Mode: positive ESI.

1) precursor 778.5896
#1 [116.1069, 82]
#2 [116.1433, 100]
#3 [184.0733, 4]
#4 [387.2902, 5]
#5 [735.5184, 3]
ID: No formula scored well. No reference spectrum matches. RT 8.2 min. Energy setting: 21.

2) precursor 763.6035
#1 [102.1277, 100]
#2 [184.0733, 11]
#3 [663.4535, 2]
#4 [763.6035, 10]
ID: A weak lead: PC 34:0, C42H84NO8P, [M+H]+. The selected precursor is its M+1 isotope peak. RT 8.1 min. Energy setting: 21.

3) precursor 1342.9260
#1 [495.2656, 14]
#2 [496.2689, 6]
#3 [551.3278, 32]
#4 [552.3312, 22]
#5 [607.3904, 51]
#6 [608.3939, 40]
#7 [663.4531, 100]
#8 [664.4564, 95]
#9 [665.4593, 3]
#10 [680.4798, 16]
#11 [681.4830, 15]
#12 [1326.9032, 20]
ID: Composition C84H130NO8P2+; not identified further. This ion alone may not settle the call. Much of the strong signal is not assigned to this ion. RT 8.2 min. Energy setting: 21.

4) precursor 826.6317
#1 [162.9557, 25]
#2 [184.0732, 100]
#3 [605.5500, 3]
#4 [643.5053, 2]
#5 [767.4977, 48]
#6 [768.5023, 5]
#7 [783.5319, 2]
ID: C47H89NO8P+; most likely C47H88NO8P as [M+H]+. No structure assigned. Class: Glycerophospholipids. The spectrum may be mixed. RT 8.1 min. Energy setting: 21.
Peak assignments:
  184.0732 C5H15NO4P+

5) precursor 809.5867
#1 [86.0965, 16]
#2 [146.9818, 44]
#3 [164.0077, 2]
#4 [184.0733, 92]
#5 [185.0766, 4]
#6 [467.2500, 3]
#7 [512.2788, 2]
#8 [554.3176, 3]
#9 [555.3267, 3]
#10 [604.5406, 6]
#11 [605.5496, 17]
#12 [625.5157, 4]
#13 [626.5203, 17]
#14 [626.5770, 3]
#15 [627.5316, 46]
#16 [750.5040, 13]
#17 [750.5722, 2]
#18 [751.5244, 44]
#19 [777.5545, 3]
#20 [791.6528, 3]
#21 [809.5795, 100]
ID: Tentative composition C44H84NNaO8P+. The selected precursor is its M+1 isotope peak. RT 8.0 min. Energy setting: 21.

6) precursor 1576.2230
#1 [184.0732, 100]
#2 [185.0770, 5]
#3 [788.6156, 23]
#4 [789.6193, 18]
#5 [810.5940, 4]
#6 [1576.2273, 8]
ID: Likely the lipid PC 36:1 (C44H86NO8P, [2M+H]+). This ion alone may not settle the call. RT 8.1 min. Energy setting: 21.
Peak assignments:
  1576.2273 precursor
  184.0732 C5H15NO4P+

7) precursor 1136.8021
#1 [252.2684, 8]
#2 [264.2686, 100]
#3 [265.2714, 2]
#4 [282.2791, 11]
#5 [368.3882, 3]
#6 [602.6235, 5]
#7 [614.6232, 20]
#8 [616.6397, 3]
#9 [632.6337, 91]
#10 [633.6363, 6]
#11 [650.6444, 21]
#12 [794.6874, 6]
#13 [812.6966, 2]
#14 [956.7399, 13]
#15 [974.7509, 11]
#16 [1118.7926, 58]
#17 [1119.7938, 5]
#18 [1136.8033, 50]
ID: C60H114NO18+; most likely C60H113NO18 as [M+H]+. No structure assigned. RT 8.1 min. Energy setting: 21.
Chance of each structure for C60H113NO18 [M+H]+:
  CCCCCCCCCCCCCC=CC(O)C(COC1OC(CO)C(OC2OC(CO)C(OC3OC(CO)C(O)C(O)C3O)C(O)C2O)C(O)C1O)NC(=O)CCCCCCCCCCCCCCCCCCCCCCC, p=22%
  CCCCCCCCCCCCCC=CC(O)C(COC1OC(CO)C(O)C(OC2OC(CO)C(O)C(O)C2O)C1OC1OC(CO)C(O)C(O)C1O)NC(=O)CCCCCCCCCCCCCCCCCCCCCCC, p=11%
  CCCCCCCCCCCCCC=CC(O)C(COC1OC(COC2OC(CO)C(OC3OC(CO)C(O)C(O)C3O)C(O)C2O)C(O)C(O)C1O)NC(=O)CCCCCCCCCCCCCCCCCCCCCCC, p=9%
  iGb3Cer d18:1/24:0, CCCCCCCCCCCCCC=CC(O)C(COC1OC(CO)C(OC2OC(CO)C(O)C(OC3OC(CO)C(O)C(O)C3O)C2O)C(O)C1O)NC(=O)CCCCCCCCCCCCCCCCCCCCCCC, p=8%
  not listed, p=50%
Peak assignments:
  1136.8033 precursor
  1118.7926 C60H112NO17+
  974.7509 C54H104NO13+
  956.7399 C54H102NO12+
  794.6874 C48H92NO7+
  650.6444 C42H84NO3+
  632.6337 C42H82NO2+
  282.2791 C18H36NO+
  264.2686 C18H34N+
  252.2684 C17H34N+

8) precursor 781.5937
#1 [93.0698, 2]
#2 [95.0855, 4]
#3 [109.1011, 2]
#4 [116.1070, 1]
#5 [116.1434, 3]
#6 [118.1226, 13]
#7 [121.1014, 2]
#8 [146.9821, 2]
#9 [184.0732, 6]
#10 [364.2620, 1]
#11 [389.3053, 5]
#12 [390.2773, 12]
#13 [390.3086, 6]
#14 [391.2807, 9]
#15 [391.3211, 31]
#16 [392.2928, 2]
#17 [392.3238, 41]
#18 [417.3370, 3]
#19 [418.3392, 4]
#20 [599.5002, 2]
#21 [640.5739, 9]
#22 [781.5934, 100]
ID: Composition C45H83NO7P+; not identified further. The selected precursor is its M+1 isotope peak. RT 8.2 min. Energy setting: 21.

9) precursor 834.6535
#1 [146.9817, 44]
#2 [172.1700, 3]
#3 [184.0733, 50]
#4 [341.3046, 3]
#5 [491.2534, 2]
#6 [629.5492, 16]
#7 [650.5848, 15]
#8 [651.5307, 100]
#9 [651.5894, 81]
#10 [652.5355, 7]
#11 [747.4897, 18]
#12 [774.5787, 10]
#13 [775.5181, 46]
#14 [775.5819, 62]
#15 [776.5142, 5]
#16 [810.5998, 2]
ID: Composition C47H91N2NaO6P+; not identified further. The selected precursor is its M+1 isotope peak. The spectrum may be mixed. RT 8.0 min. Energy setting: 21.

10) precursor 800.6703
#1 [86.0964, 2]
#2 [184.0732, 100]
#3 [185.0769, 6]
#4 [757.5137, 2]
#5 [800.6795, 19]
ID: Likely the lipid SM 41:2;O2 (C46H91N2O6P, [M+H]+). The selected precursor is its M+1 isotope peak. The spectrum may be mixed. RT 8.1 min. Energy setting: 21.

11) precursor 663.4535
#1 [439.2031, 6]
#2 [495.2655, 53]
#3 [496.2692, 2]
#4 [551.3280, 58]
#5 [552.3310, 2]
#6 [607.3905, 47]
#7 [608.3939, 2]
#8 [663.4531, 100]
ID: Likely Tris(2,4-di-tert-butylphenyl)phosphate, CC(C)(C)c1ccc(OP(=O)(Oc2ccc(C(C)(C)C)cc2C(C)(C)C)Oc2ccc(C(C)(C)C)cc2C(C)(C)C)c(C(C)(C)C)c1 (C42H63O4P, [M+H]+). RT 8.1 min. Energy setting: 21.
Chance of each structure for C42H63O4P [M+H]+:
  Tris(2,4-di-tert-butylphenyl)phosphate, CC(C)(C)c1ccc(OP(=O)(Oc2ccc(C(C)(C)C)cc2C(C)(C)C)Oc2ccc(C(C)(C)C)cc2C(C)(C)C)c(C(C)(C)C)c1, p=81%
  not listed, p=19%
Peak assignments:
  663.4531 precursor
  607.3905 C38H56O4P+
  551.3280 C34H48O4P+
  495.2655 C30H40O4P+
  439.2031 C26H32O4P+

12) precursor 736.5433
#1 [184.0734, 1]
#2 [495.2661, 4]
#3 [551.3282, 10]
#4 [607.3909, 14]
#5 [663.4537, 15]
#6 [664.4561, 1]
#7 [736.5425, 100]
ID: Tentative formulas, best first: C46H75NO4P+, score 0.17. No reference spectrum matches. RT 8.1 min. Energy setting: 21.

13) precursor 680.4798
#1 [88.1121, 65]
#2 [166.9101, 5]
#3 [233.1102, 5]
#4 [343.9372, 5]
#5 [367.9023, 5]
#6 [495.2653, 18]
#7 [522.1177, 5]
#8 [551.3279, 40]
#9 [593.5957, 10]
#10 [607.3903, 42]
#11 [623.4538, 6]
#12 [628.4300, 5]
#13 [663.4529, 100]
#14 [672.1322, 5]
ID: Tentative composition C42H67NO4P+. RT 8.1 min. Energy setting: 21.
Peak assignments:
  663.4529 C42H64O4P+
  607.3903 C38H56O4P+
  551.3279 C34H48O4P+
  495.2653 C30H40O4P+

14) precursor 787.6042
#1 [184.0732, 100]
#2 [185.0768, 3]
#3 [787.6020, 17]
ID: Composition C44H85NO8P+; not identified further. Class: Glycerophospholipids. The selected precursor is its M+1 isotope peak. RT 8.2 min. Energy setting: 21.

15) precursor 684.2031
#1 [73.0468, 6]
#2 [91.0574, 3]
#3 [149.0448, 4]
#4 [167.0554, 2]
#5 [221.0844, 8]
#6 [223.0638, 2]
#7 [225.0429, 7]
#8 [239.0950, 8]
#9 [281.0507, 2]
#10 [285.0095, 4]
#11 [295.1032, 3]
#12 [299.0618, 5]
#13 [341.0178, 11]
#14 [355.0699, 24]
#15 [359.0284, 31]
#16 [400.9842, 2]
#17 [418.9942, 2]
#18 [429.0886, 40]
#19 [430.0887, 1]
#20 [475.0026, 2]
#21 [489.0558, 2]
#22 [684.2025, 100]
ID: Likely siloxane background ion. RT 8.1 min. Energy setting: 21.

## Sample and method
Organism: Homo sapiens; human cytomegalovirus
MS platform: Thermo Orbitrap Exploris 240
Study design: Human foreskin fibroblasts infected with HCMV were treated with the viral DNA synthesis inhibitor phosphonoacetic acid or water vehicle. The study tests whether late viral gene expression is required for the increase in phosphatidylcholine lipids seen in infection.
Run details: method: positive mode, reversed phase C18; time: 72 hours post infection; dose: 100 ug/mL; treatment: HCMV infection with phosphonoacetic acid; strain: primary human foreskin fibroblasts (HFF); material: cultured primary fibroblast cells
Data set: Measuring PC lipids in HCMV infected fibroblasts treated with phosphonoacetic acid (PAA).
